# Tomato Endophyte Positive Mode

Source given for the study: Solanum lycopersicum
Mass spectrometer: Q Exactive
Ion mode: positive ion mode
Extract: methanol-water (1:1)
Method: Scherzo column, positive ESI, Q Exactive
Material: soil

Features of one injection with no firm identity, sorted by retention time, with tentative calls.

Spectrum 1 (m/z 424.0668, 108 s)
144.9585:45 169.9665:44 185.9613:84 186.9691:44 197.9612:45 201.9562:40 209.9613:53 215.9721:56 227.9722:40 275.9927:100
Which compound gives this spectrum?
Likely inorganic or metal-containing ion.

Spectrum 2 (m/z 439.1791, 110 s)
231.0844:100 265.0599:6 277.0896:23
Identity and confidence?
Ion formula probably C16H32NaO12+. This ion alone may not settle the call.
Annotated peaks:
m/z 231.0844 C8H16NaO6+
m/z 277.0896 C9H18NaO8+ loss of C7H14O4

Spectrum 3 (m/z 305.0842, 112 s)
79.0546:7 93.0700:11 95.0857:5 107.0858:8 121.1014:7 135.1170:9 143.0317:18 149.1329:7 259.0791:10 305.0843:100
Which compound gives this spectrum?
Ion C10H18NaO9+, likely [M+Na]+ of C10H18O9; structure open. A better scan would help confirm this.
Structure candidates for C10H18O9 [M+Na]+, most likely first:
O=C(O)C(O)CCOC1OC(CO)C(O)C(O)C1O (in silico): 0.10
CC(O)(COC1OC(CO)C(O)C(O)C1O)C(=O)O: 0.03
something else: 0.87
Annotated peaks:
m/z 79.0546 C6H7+
m/z 93.0700 C7H9+
m/z 95.0857 C7H11+
m/z 107.0858 C8H11+ loss of C2H7NaO9
m/z 143.0317 C4H8NaO4+ loss of C6H10O5
m/z 259.0791 C9H16NaO7+ loss of CH2O2
m/z 305.0843 precursor

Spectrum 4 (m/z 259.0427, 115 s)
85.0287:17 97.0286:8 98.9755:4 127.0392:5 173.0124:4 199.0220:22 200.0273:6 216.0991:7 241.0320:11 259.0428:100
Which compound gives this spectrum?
Mass differences fit H2O to 241.0320, C2H4O2 to 199.0220. By mass alone: 127.0392 C6H7O3+, 97.0286 C5H5O2+, 85.0287 C4H5O2+. No formula scored well. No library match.

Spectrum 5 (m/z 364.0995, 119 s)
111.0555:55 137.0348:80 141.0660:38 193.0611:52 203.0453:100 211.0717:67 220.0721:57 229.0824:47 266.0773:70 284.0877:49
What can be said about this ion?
By mass alone: 141.0660 C6H9N2O2+, 111.0555 C5H7N2O+. Formula candidates: C12H18N3O10+, score 0.40. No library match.

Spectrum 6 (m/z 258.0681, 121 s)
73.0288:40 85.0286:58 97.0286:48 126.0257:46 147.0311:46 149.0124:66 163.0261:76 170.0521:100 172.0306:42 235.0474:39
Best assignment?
Mass differences fit C5H8O4 to 126.0257. By mass alone: 73.0288 C3H5O2+. No formula scored well. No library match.

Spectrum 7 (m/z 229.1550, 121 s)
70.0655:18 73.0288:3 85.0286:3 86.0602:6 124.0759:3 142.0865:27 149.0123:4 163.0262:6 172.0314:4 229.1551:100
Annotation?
Ion C11H21N2O3+, likely [M+H]+ of C11H20N2O3; structure open.
Annotated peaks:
m/z 70.0655 C4H8N+ loss of C7H13NO3
m/z 73.0288 C3H5O2+ loss of C8H16N2O
m/z 85.0286 C4H5O2+ loss of C7H16N2O
m/z 86.0602 C4H8NO+ loss of C7H13NO2
m/z 124.0759 C7H10NO+ loss of C4H11NO2
m/z 142.0865 C7H12NO2+ loss of C4H9NO
m/z 229.1551 precursor

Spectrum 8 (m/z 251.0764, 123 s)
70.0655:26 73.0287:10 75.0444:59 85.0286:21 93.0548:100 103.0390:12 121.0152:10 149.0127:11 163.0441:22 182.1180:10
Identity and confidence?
Mass differences fit C6H8O6 to 75.0444. By mass alone: 103.0390 C4H7O3+, 93.0548 C3H9O3+, 85.0286 C4H5O2+, 75.0444 C3H7O2+, 73.0287 C3H5O2+, 70.0655 C4H8N+. Often a marker: 70.0655 (proline immonium); isomers are possible. No formula scored well. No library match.

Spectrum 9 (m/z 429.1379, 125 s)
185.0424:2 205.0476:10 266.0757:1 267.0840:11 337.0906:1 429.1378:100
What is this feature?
Tentatively COc1cc(C(O)C(O)CO)cc(OC)c1OC1OC(CO)C(O)C(O)C1O or a related isomer (C17H26O11, [M+Na]+). Class: Organooxygen compounds.
Structure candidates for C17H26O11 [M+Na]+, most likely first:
COc1cc(C(O)C(O)CO)cc(OC)c1OC1OC(CO)C(O)C(O)C1O: 0.69
something else: 0.31
Annotated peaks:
m/z 185.0424 C6H10NaO5+
m/z 205.0476 C9H10NaO4+
m/z 267.0840 C11H16NaO6+ loss of C6H10O5
m/z 337.0906 C14H18NaO8+ loss of C3H8O3
m/z 429.1378 precursor

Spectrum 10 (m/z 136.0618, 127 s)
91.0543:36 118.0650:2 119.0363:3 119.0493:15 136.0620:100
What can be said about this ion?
Composition C5H6N5+; not identified further.

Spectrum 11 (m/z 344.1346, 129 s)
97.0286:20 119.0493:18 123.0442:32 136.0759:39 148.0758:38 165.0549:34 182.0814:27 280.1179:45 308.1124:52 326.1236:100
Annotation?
Likely N-Fructosyl tyrosine, O=C(O)C(Cc1ccc(O)cc1)NCC1(O)OC(CO)C(O)C1O or a close isomer (C15H21NO8, [M+H]+). Class: Carboxylic acids and derivatives.
Structure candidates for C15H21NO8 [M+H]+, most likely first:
N-(1-deoxy-fructopyranos-1-yl)-tyrosine betaine, O=C(O)C(Cc1ccc(O)cc1)NCC1(O)OCC(O)C(O)C1O: 0.18
N-Fructosyl tyrosine, O=C(O)C(Cc1ccc(O)cc1)NCC1(O)OC(CO)C(O)C1O: 0.17
O=C(O)C(Cc1ccc(O)cc1)NCC(=O)C(O)C(O)C(O)CO: 0.03
something else: 0.62
Annotated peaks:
m/z 97.0286 C5H5O2+
m/z 119.0493 C8H7O+
m/z 123.0442 C7H7O2+
m/z 136.0759 C8H10NO+
m/z 148.0758 C9H10NO+ loss of C6H12O7
m/z 165.0549 C9H9O3+ loss of C6H13NO5
m/z 182.0814 C9H12NO3+ loss of C6H10O5
m/z 280.1179 C14H18NO5+ loss of CH2O2 + H2O
m/z 308.1124 C15H18NO6+ loss of 2 H2O
m/z 326.1236 C15H20NO7+ loss of H2O

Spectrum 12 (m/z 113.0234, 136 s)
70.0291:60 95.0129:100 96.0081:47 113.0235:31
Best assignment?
Tentatively 2-Furoic acid, O=C(O)c1ccco1 (C5H4O3, [M+H]+).

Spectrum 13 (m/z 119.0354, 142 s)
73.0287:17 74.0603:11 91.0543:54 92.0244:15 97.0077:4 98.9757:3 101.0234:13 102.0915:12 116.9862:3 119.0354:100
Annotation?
Composition C5H3N4+; not identified further. A better scan would help confirm this.

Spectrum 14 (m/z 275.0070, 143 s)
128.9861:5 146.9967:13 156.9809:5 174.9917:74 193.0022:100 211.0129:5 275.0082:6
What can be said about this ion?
Likely metal adduct ion.

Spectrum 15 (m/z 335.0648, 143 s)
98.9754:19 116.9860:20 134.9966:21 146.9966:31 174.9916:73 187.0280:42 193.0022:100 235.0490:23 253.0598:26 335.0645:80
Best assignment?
Likely metal adduct ion.

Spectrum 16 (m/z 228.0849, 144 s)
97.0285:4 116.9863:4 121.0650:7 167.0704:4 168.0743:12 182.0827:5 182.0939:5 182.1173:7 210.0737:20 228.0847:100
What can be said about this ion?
Ion formula probably C8H15NNaO5+. A better scan would help confirm this.

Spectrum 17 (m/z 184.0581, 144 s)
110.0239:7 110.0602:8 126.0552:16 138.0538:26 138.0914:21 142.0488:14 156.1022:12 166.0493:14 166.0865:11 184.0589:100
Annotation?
Ion C6H11NNaO4+, likely [M+Na]+ of C6H11NO4; structure open.

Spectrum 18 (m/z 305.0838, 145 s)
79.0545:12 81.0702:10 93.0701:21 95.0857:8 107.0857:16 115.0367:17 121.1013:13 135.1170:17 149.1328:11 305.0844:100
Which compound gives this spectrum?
Ion C10H18NaO9+, likely [M+Na]+ of C10H18O9; structure open. A better scan would help confirm this.
Annotated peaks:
m/z 79.0545 C6H7+
m/z 81.0702 C6H9+
m/z 93.0701 C7H9+
m/z 95.0857 C7H11+
m/z 107.0857 C8H11+ loss of C2H7NaO9
m/z 115.0367 C3H8NaO3+ loss of C7H10O6
m/z 305.0844 precursor

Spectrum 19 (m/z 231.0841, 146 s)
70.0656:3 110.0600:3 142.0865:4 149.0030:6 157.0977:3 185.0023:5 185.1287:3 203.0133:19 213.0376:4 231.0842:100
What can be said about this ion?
By mass alone: 157.0977 C7H13N2O2+, 110.0600 C6H8NO+, 70.0656 C4H8N+. No formula scored well. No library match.

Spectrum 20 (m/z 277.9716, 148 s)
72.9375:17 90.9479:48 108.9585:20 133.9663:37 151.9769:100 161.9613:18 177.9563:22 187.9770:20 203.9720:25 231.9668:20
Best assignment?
Likely inorganic or metal-containing ion.

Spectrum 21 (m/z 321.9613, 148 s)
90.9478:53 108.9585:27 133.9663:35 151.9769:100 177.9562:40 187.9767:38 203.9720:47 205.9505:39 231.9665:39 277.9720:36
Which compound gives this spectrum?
Likely inorganic or metal-containing ion.

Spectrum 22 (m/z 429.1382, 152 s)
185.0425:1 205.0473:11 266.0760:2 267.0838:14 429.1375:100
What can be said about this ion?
Tentatively COc1cc(C(O)C(O)CO)cc(OC)c1OC1OC(CO)C(O)C(O)C1O or a related isomer (C17H26O11, [M+Na]+). Class: Organooxygen compounds.
Structure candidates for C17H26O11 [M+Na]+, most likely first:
COc1cc(C(O)C(O)CO)cc(OC)c1OC1OC(CO)C(O)C(O)C1O: 0.69
something else: 0.31
Annotated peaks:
m/z 185.0425 C6H10NaO5+
m/z 205.0473 C9H10NaO4+
m/z 266.0760 C11H15NaO6+•
m/z 267.0838 C11H16NaO6+ loss of C6H10O5
m/z 429.1375 precursor

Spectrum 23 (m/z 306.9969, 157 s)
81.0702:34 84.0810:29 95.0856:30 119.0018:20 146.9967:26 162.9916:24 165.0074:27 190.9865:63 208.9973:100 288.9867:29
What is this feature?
Likely metal adduct ion.

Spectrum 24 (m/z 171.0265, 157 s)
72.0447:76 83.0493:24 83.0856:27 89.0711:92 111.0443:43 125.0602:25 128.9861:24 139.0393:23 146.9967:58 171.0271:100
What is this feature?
Ion formula probably C5H8NaO5+. This ion alone may not settle the call. Much of the strong signal is not assigned to this ion.

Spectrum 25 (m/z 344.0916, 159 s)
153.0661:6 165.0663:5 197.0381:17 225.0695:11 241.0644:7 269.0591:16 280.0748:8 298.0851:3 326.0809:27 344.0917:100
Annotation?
Ion C13H18N3O6S+, likely [M+H]+ of C13H17N3O6S; structure open.
Annotated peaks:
m/z 153.0661 C7H9N2O2+ loss of C6H9NO4S
m/z 165.0663 C8H9N2O2+ loss of C5H9NO4S
m/z 197.0381 C8H9N2O2S+ loss of C5H9NO4
m/z 225.0695 C10H13N2O2S+ loss of C3H5NO4
m/z 241.0644 C10H13N2O3S+ loss of C3H5NO3
m/z 269.0591 C11H13N2O4S+ loss of C2H5NO2
m/z 280.0748 C12H14N3O3S+ loss of CH2O2 + H2O
m/z 298.0851 C12H16N3O4S+ loss of CH2O2
m/z 326.0809 C13H16N3O5S+ loss of H2O
m/z 344.0917 precursor

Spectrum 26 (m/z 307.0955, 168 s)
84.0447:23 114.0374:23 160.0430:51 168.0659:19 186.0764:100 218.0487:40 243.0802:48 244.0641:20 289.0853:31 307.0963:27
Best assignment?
Ion formula probably C11H19N2O6S+.
Annotated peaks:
m/z 84.0447 C4H6NO+
m/z 114.0374 C5H8NS+ loss of C6H11NO6
m/z 160.0430 C6H10NO2S+ loss of C5H9NO4
m/z 168.0659 C8H10NO3+ loss of C3H9NO3S
m/z 186.0764 C8H12NO4+ loss of C3H7NO2S
m/z 218.0487 C8H12NO4S+ loss of C3H7NO2
m/z 243.0802 C10H15N2O3S+ loss of CH2O2 + H2O
m/z 244.0641 C10H14NO4S+ loss of CH5NO2
m/z 289.0853 C11H17N2O5S+ loss of H2O
m/z 307.0963 precursor

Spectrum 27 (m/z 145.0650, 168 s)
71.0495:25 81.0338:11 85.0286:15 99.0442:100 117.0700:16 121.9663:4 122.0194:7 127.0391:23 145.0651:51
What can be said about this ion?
Composition C10H9O+; not identified further. A better scan would help confirm this. Much of the strong signal is not assigned to this ion.

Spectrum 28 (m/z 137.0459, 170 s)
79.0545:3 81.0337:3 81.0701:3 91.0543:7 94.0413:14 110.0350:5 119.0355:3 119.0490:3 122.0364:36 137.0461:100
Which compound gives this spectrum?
Ion C5H5N4O+, likely [M+H]+ of C5H4N4O; structure open.

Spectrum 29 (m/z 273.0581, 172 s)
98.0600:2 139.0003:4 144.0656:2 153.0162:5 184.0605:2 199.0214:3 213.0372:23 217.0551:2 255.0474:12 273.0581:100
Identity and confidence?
Ion C9H14NaO8+, likely [M+Na]+ of C9H14O8; structure open.
Annotated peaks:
m/z 139.0003 C4H4NaO4+ loss of C5H10O4
m/z 153.0162 C5H6NaO4+ loss of C4H8O4
m/z 199.0214 C6H8NaO6+ loss of C3H6O2
m/z 213.0372 C7H10NaO6+ loss of C2H4O2
m/z 255.0474 C9H12NaO7+ loss of H2O
m/z 273.0581 precursor

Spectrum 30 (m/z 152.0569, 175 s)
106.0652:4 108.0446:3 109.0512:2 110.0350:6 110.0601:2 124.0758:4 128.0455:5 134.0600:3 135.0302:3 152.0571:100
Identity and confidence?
Composition C5H6N5O+; not identified further.
